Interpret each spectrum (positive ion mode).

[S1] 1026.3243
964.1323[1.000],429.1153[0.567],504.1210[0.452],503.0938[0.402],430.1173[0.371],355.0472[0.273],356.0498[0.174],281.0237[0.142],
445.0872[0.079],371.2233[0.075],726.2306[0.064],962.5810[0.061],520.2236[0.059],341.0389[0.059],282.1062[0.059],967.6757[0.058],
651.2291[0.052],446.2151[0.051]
Reads as siloxane background ion. A better scan would help confirm this. (p = 0.93). Retention 22.1 min.

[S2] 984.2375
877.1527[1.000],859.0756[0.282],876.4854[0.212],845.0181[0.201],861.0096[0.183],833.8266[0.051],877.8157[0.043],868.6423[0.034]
Reads as siloxane background ion. A better scan would help confirm this. (p = 0.93). Retention 22.0 min.

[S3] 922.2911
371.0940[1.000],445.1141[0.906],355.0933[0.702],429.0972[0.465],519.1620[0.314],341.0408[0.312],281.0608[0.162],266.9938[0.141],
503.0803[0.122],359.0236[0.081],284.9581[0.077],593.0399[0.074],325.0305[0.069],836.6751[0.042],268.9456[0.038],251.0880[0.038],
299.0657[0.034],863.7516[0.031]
Reads as siloxane background ion. A better scan would help confirm this. (p = 0.93). Retention 22.2 min.

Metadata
Organism: Homo sapiens
Mass spectrometer: LTQ Velos ETD
Run details: material: cerebrospinal fluid; method: lipidomics LC-MS/MS positive mode; clinical group: reference population (no known metabolic disease)
Data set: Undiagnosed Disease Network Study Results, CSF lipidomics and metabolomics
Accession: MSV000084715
